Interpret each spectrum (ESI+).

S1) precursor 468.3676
ms2 = [(81.0700,17,"C6H9+"),(93.0699,7,"C7H9+"),(95.0855,13,"C7H11+"),(107.0855,6,"C8H11+"),(109.1012,26,"C8H13+"),(119.0856,7,"C9H11+"),(120.0808,9),(121.1012,9,"C9H13+"),(143.0856,7,"C11H11+"),(145.1012,19,"C11H13+"),(147.1169,6,"C11H15+"),(159.1169,9,"C12H15+"),(165.0911,15,"C10H13O2+"),(169.1012,10,"C13H13+"),(171.1169,14,"C13H15+"),(197.1327,8,"C15H17+"),(203.1065,7,"C13H15O2+"),(211.1481,8,"C16H19+"),(225.1641,7,"C17H21+"),(251.1792,14,"C19H23+"),(253.1949,14,"C19H25+"),(269.1902,7),(271.2050,6),(274.1800,15),(275.1829,8),(279.2103,9),(297.2205,18),(320.1854,22),(321.1885,11),(344.1607,100),(347.2219,22),(361.2888,14),(379.2999,54,"C27H39O+ (loss of H11NO4)"),(380.3026,7),(397.3102,39,"C27H41O2+ (loss of H9NO3)"),(415.3207,25,"C27H43O3+ (loss of 2 H2O + NH3)")]
C27H50NO5+; most likely C27H46O5 as [M+NH4]+. No structure assigned. Estimated probability 0.89. Retention 284 s.

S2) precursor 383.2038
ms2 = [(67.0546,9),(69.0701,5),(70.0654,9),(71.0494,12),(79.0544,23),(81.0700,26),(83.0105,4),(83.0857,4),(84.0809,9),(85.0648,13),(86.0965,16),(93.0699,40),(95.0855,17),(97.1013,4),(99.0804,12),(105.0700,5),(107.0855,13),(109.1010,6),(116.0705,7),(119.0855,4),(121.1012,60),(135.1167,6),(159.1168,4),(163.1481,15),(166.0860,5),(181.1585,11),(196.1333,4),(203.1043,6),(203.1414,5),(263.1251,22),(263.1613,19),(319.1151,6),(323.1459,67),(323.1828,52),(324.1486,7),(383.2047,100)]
Losses from the precursor: C2H4O2 to 323.1828. Low-mass fragments fit 163.1481 C12H19+, 159.1168 C12H15+, 135.1167 C10H15+, 121.1012 C9H13+, 119.0855 C9H11+, 116.0705 C5H10NO2+, 109.1010 C8H13+, 107.0855 C8H11+, 105.0700 C8H9+, 99.0804 C6H11O+, 97.1013 C7H13+, 95.0855 C7H11+, 93.0699 C7H9+, 86.0965 C5H12N+, 85.0648 C5H9O+, 84.0809 C5H10N+, 83.0857 C6H11+, 81.0700 C6H9+, 79.0544 C6H7+, 71.0494 C4H7O+, 70.0654 C4H8N+, 69.0701 C5H9+, 67.0546 C5H7+. Possible markers: 86.0965 (leucine or isoleucine immonium). Retention 284 s.

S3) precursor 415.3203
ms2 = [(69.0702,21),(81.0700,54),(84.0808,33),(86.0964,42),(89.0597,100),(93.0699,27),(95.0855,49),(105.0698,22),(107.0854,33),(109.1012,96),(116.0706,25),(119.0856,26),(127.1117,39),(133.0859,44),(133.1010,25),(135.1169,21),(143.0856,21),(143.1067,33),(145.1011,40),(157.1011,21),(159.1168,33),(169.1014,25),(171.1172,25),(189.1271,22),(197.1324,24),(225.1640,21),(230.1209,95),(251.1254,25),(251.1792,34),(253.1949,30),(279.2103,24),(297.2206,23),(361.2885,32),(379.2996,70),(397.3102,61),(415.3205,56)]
Losses from the precursor: H2O to 397.3102, 2 H2O to 379.2996, 3 H2O to 361.2885. Low-mass fragments fit 171.1172 C13H15+, 169.1014 C13H13+, 159.1168 C12H15+, 157.1011 C12H13+, 145.1011 C11H13+, 143.1067 C8H15O2+, 143.0856 C11H11+, 135.1169 C10H15+, 127.1117 C8H15O+, 119.0856 C9H11+, 116.0706 C5H10NO2+, 109.1012 C8H13+, 107.0854 C8H11+, 105.0698 C8H9+, 95.0855 C7H11+, 93.0699 C7H9+, 89.0597 C4H9O2+, 86.0964 C5H12N+, 84.0808 C5H10N+, 81.0700 C6H9+, 69.0702 C5H9+. Possible markers: 89.0597 (polyethylene glycol unit), 86.0964 (leucine or isoleucine immonium), 84.0808 (lysine or pipecolate immonium). Retention 285 s.

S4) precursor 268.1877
ms2 = [(55.0547,7,"C4H7+"),(56.9652,8),(57.0704,6,"C4H9+"),(67.0546,6,"C5H7+"),(69.0703,13,"C5H9+"),(70.0654,9,"C4H8N+"),(72.0810,7,"C4H10N+"),(81.0701,10,"C6H9+"),(83.0856,6,"C6H11+"),(84.0809,17,"C5H10N+"),(85.0287,6,"C4H5O2+"),(86.0965,83,"C5H12N+"),(87.0997,6),(93.0698,6,"C7H9+"),(95.0856,10,"C7H11+"),(97.0760,23),(98.0964,7,"C6H12N+"),(105.0698,6,"C8H9+"),(107.0856,7,"C8H11+"),(109.1012,8,"C8H13+"),(110.0713,5),(112.1123,6,"C7H14N+"),(119.0855,4,"C9H11+"),(121.1010,5,"C9H13+"),(129.1385,4),(149.0959,5,"C10H13O+"),(149.1327,4,"C11H17+"),(182.1651,28),(183.1683,5),(234.9509,4),(238.1391,9),(244.9358,11),(245.1475,4),(247.1446,11),(248.1165,4),(268.1879,100,"C13H27NNaO3+ (precursor)")]
C13H27NNaO3+; most likely C13H27NO3 as [M+Na]+. No structure assigned. This ion alone may not settle the call. Estimated probability 0.86. Retention 285 s.

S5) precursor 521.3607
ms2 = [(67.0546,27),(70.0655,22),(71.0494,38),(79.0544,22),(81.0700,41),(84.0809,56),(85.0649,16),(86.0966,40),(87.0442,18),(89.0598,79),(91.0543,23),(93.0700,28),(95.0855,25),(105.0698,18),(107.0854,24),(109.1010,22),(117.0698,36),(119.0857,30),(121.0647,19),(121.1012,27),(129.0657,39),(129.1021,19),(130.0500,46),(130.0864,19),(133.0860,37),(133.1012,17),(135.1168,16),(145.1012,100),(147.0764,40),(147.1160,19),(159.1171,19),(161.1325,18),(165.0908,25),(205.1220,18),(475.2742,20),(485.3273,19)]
Formula candidates: C26H53N2O6S+ (100% of fragment height). If C26H53N2O6S+: fragment formulas: 205.1220 C13H17O2+, 165.0908 C10H13O2+, 161.1325 C12H17+, 159.1171 C12H15+, 147.1160 C11H15+, 147.0764 C5H11N2O3+, 145.1012 C11H13+, 135.1168 C10H15+, 130.0864 C6H12NO2+, 130.0500 C5H8NO3+, 129.1021 C6H13N2O+, 129.0657 C5H9N2O2+, 121.1012 C9H13+, 121.0647 C8H9O+, 119.0857 C9H11+, 117.0698 C9H9+, 109.1010 C8H13+, 107.0854 C8H11+, 105.0698 C8H9+, 95.0855 C7H11+, 93.0700 C7H9+, 91.0543 C7H7+, 87.0442 C4H7O2+, 86.0966 C5H12N+, 85.0649 C5H9O+, 84.0809 C5H10N+, 81.0700 C6H9+, 79.0544 C6H7+, 71.0494 C4H7O+, 70.0655 C4H8N+, 67.0546 C5H7+. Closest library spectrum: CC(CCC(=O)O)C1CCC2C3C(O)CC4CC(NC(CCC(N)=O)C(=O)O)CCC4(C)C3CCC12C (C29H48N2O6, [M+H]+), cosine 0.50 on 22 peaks; too weak to name it. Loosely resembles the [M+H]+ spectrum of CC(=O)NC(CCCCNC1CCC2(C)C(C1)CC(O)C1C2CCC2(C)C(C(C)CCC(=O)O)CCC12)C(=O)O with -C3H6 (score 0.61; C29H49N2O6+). Retention 285 s.

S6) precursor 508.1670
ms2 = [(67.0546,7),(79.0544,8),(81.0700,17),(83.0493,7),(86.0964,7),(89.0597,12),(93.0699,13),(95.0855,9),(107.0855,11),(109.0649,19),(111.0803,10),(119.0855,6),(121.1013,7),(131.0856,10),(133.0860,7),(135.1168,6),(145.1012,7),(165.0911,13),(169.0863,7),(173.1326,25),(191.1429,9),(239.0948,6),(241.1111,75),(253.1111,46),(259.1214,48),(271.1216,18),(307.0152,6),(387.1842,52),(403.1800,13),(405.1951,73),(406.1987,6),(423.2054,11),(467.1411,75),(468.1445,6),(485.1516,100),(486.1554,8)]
Low-mass fragments fit 173.1326 C13H17+, 169.0863 C9H13O3+, 145.1012 C11H13+, 135.1168 C10H15+, 131.0856 C10H11+, 121.1013 C9H13+, 119.0855 C9H11+, 111.0803 C7H11O+, 109.0649 C7H9O+, 107.0855 C8H11+, 95.0855 C7H11+, 93.0699 C7H9+, 89.0597 C4H9O2+, 86.0964 C5H12N+, 83.0493 C5H7O+, 81.0700 C6H9+, 79.0544 C6H7+, 67.0546 C5H7+. Retention 286 s.

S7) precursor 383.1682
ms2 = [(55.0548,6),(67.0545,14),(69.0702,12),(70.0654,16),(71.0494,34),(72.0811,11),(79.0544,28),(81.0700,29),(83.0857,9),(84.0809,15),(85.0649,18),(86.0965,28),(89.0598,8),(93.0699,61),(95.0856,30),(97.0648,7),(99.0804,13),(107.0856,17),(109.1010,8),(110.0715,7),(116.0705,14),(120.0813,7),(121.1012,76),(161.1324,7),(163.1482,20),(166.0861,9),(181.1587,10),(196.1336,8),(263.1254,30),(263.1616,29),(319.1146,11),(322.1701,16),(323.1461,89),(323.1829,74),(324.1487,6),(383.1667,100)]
Low-mass fragments fit 163.1482 C12H19+, 161.1324 C12H17+, 121.1012 C9H13+, 120.0813 C8H10N+, 116.0705 C5H10NO2+, 110.0715 C5H8N3+, 109.1010 C8H13+, 107.0856 C8H11+, 99.0804 C6H11O+, 97.0648 C6H9O+, 95.0856 C7H11+, 93.0699 C7H9+, 89.0598 C4H9O2+, 86.0965 C5H12N+, 85.0649 C5H9O+, 84.0809 C5H10N+, 83.0857 C6H11+, 81.0700 C6H9+, 79.0544 C6H7+, 72.0811 C4H10N+, 71.0494 C4H7O+, 70.0654 C4H8N+, 69.0702 C5H9+, 67.0545 C5H7+, 55.0548 C4H7+. Possible markers: 86.0965 (leucine or isoleucine immonium), 84.0809 (lysine or pipecolate immonium), 70.0654 (proline immonium). Retention 286 s.

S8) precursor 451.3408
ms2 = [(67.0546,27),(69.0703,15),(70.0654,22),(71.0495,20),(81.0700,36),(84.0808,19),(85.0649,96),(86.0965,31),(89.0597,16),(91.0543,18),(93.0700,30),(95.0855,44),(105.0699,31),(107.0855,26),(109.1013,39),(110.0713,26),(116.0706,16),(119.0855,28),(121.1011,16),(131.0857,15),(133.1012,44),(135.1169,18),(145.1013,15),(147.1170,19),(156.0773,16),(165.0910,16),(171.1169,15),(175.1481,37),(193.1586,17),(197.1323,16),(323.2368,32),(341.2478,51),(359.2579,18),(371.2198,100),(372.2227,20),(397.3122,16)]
Low-mass fragments fit 171.1169 C13H15+, 147.1170 C11H15+, 145.1013 C11H13+, 135.1169 C10H15+, 131.0857 C10H11+, 121.1011 C9H13+, 119.0855 C9H11+, 116.0706 C5H10NO2+, 110.0713 C5H8N3+, 109.1013 C8H13+, 107.0855 C8H11+, 105.0699 C8H9+, 95.0855 C7H11+, 93.0700 C7H9+, 91.0543 C7H7+, 89.0597 C4H9O2+, 86.0965 C5H12N+, 85.0649 C5H9O+, 84.0808 C5H10N+, 81.0700 C6H9+, 71.0495 C4H7O+, 70.0654 C4H8N+, 69.0703 C5H9+, 67.0546 C5H7+. Possible markers: 110.0713 (histidine immonium), 91.0543 (benzyl or tropylium), 89.0597 (polyethylene glycol unit). Retention 286 s.

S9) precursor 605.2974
ms2 = [(89.0597,17),(126.0219,6),(133.0859,8),(148.0757,24,"C9H10NO+"),(165.0911,22,"C10H13O2+"),(166.0863,100,"C9H12NO2+"),(229.1336,20,"C14H17N2O+"),(271.1440,12,"C16H19N2O2+"),(273.1234,5,"C15H17N2O3+"),(273.1595,4,"C16H21N2O2+"),(289.1542,88,"C16H21N2O3+"),(290.1576,6),(291.1699,16,"C16H23N2O3+"),(374.2359,5)]
C33H41N4O7+; most likely C33H40N4O7 as [M+H]+. No structure assigned. Likely class: Tetrapyrroles and derivatives. Estimated probability 0.71. Retention 286 s.

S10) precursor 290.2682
ms2 = [(55.0547,5,"C4H7+"),(57.0339,11,"C3H5O+"),(67.0547,6,"C5H7+"),(69.0702,49,"C5H9+"),(70.0655,4,"C4H8N+"),(71.0494,6,"C4H7O+"),(81.0700,10,"C6H9+"),(84.0809,5,"C5H10N+"),(85.0648,4,"C5H9O+"),(86.0965,8,"C5H12N+"),(88.0757,4,"C4H10NO+"),(93.0699,6,"C7H9+"),(95.0855,16,"C7H11+"),(102.0913,4,"C5H12NO+"),(107.0855,7,"C8H11+"),(109.1012,15,"C8H13+"),(111.1168,18,"C8H15+"),(118.0860,4,"C5H12NO2+"),(135.1168,17,"C10H15+"),(153.1274,100,"C10H17O+"),(154.1308,6),(166.0863,60),(184.1695,15),(213.1485,19),(228.2322,19,"C14H30NO+ (loss of C2H6O2)"),(290.2684,48,"C16H36NO3+ (precursor)")]
Best ion formula, uncertain: C16H36NO3+. This scan alone may not settle the call. Estimated probability 0.89. Retention 287 s.
Structure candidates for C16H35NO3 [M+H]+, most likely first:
  N,N-bis(2-hydroxyethyl)dodecan-1-amine oxide, CCCCCCCCCCCC[N+]([O-])(CCO)CCO (0.19)
  2-[decyl-[2-(2-hydroxyethoxy)ethyl]amino]ethanol, CCCCCCCCCCN(CCO)CCOCCO (0.17)
  1-[bis(2-hydroxyethyl)amino]dodecan-2-ol, CCCCCCCCCCC(O)CN(CCO)CCO (0.04)
  none of these (0.60)

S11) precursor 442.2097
ms2 = [(67.0546,9,"C5H7+"),(69.0702,10,"C5H9+"),(70.0655,8,"C4H8N+"),(79.0544,7,"C6H7+"),(81.0700,19,"C6H9+"),(84.0808,11,"C5H10N+"),(86.0965,18,"C5H12N+"),(89.0597,9),(91.0542,7,"C7H7+"),(93.0699,11,"C7H9+"),(95.0854,17,"C7H11+"),(99.0803,7,"C6H11O+"),(105.0698,11,"C8H9+"),(107.0855,13,"C8H11+"),(109.1013,10,"C8H13+"),(119.0856,14,"C9H11+"),(121.1012,9,"C9H13+"),(130.0653,10,"C9H8N+"),(133.1011,9),(135.1168,8,"C10H15+"),(145.1010,12,"C11H13+"),(146.0576,7,"C7H9NNaO+"),(151.0755,16,"C9H11O2+"),(159.1169,8,"C12H15+"),(161.1323,8,"C12H17+"),(165.0909,17,"C10H13O2+"),(169.1339,8,"C9H17N2O+"),(188.0681,19,"C9H11NNaO2+"),(189.0753,7,"C9H12NNaO2+•"),(202.0837,43,"C10H13NNaO2+"),(313.1518,21,"C16H22N2NaO3+"),(317.1258,37,"C18H18N2NaO2+"),(321.1681,7),(325.1523,22,"C17H22N2NaO3+"),(381.1858,11),(442.2097,100,"C25H29N3NaO3+ (precursor)")]
C25H29N3NaO3+; most likely C25H29N3O3 as [M+Na]+. No structure assigned. Estimated probability 0.79. Retention 287 s.

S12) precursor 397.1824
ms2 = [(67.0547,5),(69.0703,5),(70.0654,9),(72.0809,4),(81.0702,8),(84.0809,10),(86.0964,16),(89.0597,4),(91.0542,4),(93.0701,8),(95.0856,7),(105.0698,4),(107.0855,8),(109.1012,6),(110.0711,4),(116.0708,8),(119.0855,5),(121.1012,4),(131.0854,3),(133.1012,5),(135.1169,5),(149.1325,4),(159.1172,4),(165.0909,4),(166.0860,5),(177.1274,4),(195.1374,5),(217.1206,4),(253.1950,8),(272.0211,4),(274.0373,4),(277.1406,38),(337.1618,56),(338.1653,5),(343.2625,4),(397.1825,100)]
Losses from the precursor: C2H4O2 to 337.1618. Low-mass fragments fit 159.1172 C12H15+, 149.1325 C11H17+, 135.1169 C10H15+, 131.0854 C10H11+, 121.1012 C9H13+, 119.0855 C9H11+, 116.0708 C5H10NO2+, 110.0711 C5H8N3+, 109.1012 C8H13+, 107.0855 C8H11+, 105.0698 C8H9+, 95.0856 C7H11+, 93.0701 C7H9+, 91.0542 C7H7+, 89.0597 C4H9O2+, 86.0964 C5H12N+, 84.0809 C5H10N+, 81.0702 C6H9+, 72.0809 C4H10N+, 70.0654 C4H8N+, 69.0703 C5H9+, 67.0547 C5H7+. Possible markers: 86.0964 (leucine or isoleucine immonium), 84.0809 (lysine or pipecolate immonium), 70.0654 (proline immonium). Formula candidates: C16H25N6O6+ (92% of fragment height). Retention 287 s.

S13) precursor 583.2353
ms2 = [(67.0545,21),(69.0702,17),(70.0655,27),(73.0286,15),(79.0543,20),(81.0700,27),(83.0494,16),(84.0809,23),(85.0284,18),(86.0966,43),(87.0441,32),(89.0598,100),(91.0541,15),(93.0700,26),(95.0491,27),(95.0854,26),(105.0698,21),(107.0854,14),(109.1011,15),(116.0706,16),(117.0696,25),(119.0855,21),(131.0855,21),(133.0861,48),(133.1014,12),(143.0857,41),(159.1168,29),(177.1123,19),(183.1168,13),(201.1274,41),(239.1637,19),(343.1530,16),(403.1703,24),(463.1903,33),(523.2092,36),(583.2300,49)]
Low-mass fragments fit 159.1168 C12H15+, 143.0857 C11H11+, 131.0855 C10H11+, 119.0855 C9H11+, 117.0696 C9H9+, 116.0706 C5H10NO2+, 109.1011 C8H13+, 107.0854 C8H11+, 105.0698 C8H9+, 95.0854 C7H11+, 95.0491 C6H7O+, 93.0700 C7H9+, 91.0541 C7H7+, 89.0598 C4H9O2+, 87.0441 C4H7O2+, 86.0966 C5H12N+, 85.0284 C4H5O2+, 84.0809 C5H10N+, 83.0494 C5H7O+, 81.0700 C6H9+, 79.0543 C6H7+, 73.0286 C3H5O2+, 70.0655 C4H8N+, 69.0702 C5H9+, 67.0545 C5H7+. Possible markers: 89.0598 (polyethylene glycol unit), 86.0966 (leucine or isoleucine immonium), 84.0809 (lysine or pipecolate immonium). Formula candidates: C23H39N2O15+ (95% of fragment height). Retention 288 s.

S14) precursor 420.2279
ms2 = [(123.0552,7,"C6H7N2O+"),(130.0651,29,"C9H8N+"),(166.0863,59,"C9H12NO2+"),(180.1019,19,"C10H14NO2+"),(291.1698,9,"C16H23N2O3+"),(295.1435,100,"C18H19N2O2+"),(296.1468,7),(303.1695,5,"C17H23N2O3+")]
Best ion formula, uncertain: C25H30N3O3+. Estimated probability 0.61. Retention 288 s.

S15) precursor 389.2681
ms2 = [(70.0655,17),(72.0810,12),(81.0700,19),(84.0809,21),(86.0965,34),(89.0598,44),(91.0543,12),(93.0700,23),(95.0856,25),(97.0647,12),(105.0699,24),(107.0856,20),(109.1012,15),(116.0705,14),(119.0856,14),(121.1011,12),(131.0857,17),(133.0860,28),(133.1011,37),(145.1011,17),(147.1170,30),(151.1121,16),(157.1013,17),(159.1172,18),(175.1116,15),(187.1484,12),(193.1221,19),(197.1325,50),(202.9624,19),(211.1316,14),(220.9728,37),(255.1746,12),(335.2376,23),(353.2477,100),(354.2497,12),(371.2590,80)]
Losses from the precursor: H2O to 371.2590, 2 H2O to 353.2477, 3 H2O to 335.2376. Low-mass fragments fit 159.1172 C12H15+, 157.1013 C12H13+, 151.1121 C10H15O+, 147.1170 C11H15+, 145.1011 C11H13+, 131.0857 C10H11+, 121.1011 C9H13+, 119.0856 C9H11+, 116.0705 C5H10NO2+, 109.1012 C8H13+, 107.0856 C8H11+, 105.0699 C8H9+, 97.0647 C6H9O+, 95.0856 C7H11+, 93.0700 C7H9+, 91.0543 C7H7+, 89.0598 C4H9O2+, 86.0965 C5H12N+, 84.0809 C5H10N+, 81.0700 C6H9+, 72.0810 C4H10N+, 70.0655 C4H8N+. Possible markers: 89.0598 (polyethylene glycol unit), 86.0965 (leucine or isoleucine immonium), 84.0809 (lysine or pipecolate immonium). Retention 288 s.

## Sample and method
Source: Homo sapiens
Acquired on: Q Exactive
Study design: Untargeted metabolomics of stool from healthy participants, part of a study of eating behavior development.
Extract: ethanol-water (9:1)
Method: C18 RP-UHPLC, Q Exactive, positive mode
Material: stool
Clinical group: healthy
Title: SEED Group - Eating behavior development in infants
